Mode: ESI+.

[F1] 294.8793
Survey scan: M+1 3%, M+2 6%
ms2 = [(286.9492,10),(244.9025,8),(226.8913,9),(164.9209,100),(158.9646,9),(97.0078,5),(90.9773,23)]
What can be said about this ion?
Reads as inorganic or metal-containing ion. (p = 0.80). Retention time: 1997 s. Collision energy 27.5.

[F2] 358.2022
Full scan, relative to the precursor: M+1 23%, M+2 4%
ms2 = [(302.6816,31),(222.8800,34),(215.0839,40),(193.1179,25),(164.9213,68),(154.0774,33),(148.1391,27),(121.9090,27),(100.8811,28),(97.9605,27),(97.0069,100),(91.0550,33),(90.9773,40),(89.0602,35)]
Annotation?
Ion formula probably C21H28NO4+. This scan alone may not settle the call. Much of the strong signal is not assigned to this ion. Retention time: 1997 s. Collision energy 27.5.

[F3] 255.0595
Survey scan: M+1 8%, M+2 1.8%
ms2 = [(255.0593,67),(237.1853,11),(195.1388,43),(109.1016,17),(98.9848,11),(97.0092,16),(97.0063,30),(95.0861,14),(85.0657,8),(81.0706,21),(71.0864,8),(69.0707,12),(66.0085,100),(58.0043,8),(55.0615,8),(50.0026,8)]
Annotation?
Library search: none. No formula scored well. Retention time: 1998 s. Collision energy 27.5.

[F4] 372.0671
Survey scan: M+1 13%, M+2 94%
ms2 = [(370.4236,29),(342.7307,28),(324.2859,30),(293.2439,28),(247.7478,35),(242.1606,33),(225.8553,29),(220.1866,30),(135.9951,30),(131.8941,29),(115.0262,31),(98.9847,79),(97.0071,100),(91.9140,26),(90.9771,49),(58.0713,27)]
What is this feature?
Reads as inorganic or metal-containing ion. This scan alone may not settle the call. (p = 0.78). Retention time: 1998 s. Collision energy 27.5.

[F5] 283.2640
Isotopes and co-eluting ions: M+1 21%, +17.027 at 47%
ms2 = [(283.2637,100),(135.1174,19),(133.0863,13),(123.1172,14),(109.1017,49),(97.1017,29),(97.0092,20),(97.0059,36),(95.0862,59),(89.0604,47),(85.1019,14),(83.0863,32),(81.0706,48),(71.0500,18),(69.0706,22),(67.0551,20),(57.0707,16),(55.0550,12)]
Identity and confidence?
Ion C18H35O2+, likely [M+H]+ of C18H34O2; structure open. (p = 0.77). Retention time: 1998 s. Collision energy 27.5.
Assigned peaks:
  55.0550 = C4H7+
  57.0707 = C4H9+
  67.0551 = C5H7+
  69.0706 = C5H9+
  71.0500 = C4H7O+
  81.0706 = C6H9+
  83.0863 = C6H11+
  85.1019 = C6H13+ (loss of C12H22O2)
  95.0862 = C7H11+ (loss of C11H24O2)
  97.1017 = C7H13+ (loss of C11H22O2)
  109.1017 = C8H13+ (loss of C10H22O2)
  123.1172 = C9H15+ (loss of C9H20O2)
  135.1174 = C10H15+ (loss of C8H20O2)
  283.2637 = precursor

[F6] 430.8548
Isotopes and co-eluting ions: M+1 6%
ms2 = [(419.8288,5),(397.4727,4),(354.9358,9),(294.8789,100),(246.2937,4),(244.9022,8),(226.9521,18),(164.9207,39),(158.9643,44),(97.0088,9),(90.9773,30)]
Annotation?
Reads as inorganic or metal-containing ion. (p = 0.80). Retention time: 1998 s. Collision energy 27.5.

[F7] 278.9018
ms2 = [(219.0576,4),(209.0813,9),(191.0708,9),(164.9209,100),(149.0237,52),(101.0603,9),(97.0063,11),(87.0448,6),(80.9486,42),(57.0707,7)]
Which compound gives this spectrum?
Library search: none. No formula scored well. Fragments with one fitting formula: 57.0707 C4H9+. The spectrum may be mixed. Retention time: 1998 s. Collision energy 27.5.

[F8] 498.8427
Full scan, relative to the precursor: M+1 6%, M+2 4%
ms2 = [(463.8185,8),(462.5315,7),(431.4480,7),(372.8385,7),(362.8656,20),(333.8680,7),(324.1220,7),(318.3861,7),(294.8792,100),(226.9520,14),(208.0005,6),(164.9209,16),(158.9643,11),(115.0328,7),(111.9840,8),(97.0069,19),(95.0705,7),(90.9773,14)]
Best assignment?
Reads as inorganic or metal-containing ion. (p = 0.80). Retention time: 1998 s. Collision energy 27.5.

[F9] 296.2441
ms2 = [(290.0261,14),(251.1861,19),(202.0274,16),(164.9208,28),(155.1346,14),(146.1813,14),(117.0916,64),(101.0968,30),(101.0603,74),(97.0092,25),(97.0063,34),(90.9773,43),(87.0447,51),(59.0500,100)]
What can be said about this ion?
Ion formula probably C14H34NO5+. The call may need more than this one scan. (p = 0.76) The spectrum may be mixed. Retention time: 1998 s. Collision energy 27.5.
Structure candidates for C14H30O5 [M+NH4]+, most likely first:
  1-[2-[2-[2-(2-ethoxyethoxy)ethoxy]ethoxy]ethoxy]butane, CCCCOCCOCCOCCOCCOCC (0.35)
  other (0.65)
Assigned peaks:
  59.0500 = C3H7O+
  87.0447 = C4H7O2+
  101.0603 = C5H9O2+ (loss of C9H25NO3)
  101.0968 = C6H13O+ (loss of C8H21NO4)
  117.0916 = C6H13O2+ (loss of C8H21NO3)
  251.1861 = C12H27O5+ (loss of C2H7N)

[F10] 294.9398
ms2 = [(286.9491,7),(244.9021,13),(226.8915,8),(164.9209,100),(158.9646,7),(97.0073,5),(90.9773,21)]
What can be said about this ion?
Reads as inorganic or metal-containing ion. This scan alone may not settle the call. (p = 0.78) The spectrum may be mixed. Retention time: 1999 s. Collision energy 27.5.

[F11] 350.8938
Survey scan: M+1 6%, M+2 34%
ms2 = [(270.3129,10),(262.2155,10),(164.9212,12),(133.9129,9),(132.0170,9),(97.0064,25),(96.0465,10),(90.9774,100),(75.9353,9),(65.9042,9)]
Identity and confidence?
Reads as inorganic or metal-containing ion. (p = 0.80). Retention time: 1999 s. Collision energy 27.5.

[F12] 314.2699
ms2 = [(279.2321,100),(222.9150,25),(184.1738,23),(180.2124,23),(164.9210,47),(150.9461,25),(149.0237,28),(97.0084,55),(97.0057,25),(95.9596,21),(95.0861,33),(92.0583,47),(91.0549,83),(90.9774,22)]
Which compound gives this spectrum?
A weak lead: FA 18:2;O, C18H32O3, [M+NH4]+. Much of the strong signal is not assigned to this ion. The spectrum may be mixed. Retention time: 1999 s. Collision energy 27.5.

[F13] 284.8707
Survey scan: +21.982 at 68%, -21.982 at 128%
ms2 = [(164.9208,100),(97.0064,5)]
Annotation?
Reads as inorganic or metal-containing ion. (p = 0.80). Retention time: 2000 s. Collision energy 27.5.

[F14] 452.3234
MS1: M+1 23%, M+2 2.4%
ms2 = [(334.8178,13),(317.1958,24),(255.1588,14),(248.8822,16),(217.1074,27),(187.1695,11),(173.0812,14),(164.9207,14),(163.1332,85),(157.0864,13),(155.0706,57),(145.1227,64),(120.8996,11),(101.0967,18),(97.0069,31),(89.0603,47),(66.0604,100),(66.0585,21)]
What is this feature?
Ion formula probably C22H46NO8+. (p = 0.56). Retention time: 2000 s. Collision energy 27.5.
Assigned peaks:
  89.0603 = C4H9O2+
  101.0967 = C6H13O+
  145.1227 = C8H17O2+
  155.0706 = C8H11O3+
  157.0864 = C8H13O3+
  163.1332 = C8H19O3+
  173.0812 = C8H13O4+
  187.1695 = C11H23O2+
  217.1074 = C10H17O5+

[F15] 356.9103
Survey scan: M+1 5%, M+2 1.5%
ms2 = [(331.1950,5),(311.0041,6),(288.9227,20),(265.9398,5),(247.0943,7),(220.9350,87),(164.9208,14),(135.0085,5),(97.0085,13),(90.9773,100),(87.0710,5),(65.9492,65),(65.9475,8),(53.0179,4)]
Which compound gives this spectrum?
Reads as inorganic or metal-containing ion. (p = 0.80). Retention time: 2000 s. Collision energy 27.5.

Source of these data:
Species: Homo sapiens
Instrument: Thermo Q Exactive Orbitrap
Extract: hexane phase
Time: day 12
Strain: TERT-hWA
Method: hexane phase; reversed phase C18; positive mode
Treatment: adipogenic differentiation cocktail
Material: Adipocyte spheroids
Study: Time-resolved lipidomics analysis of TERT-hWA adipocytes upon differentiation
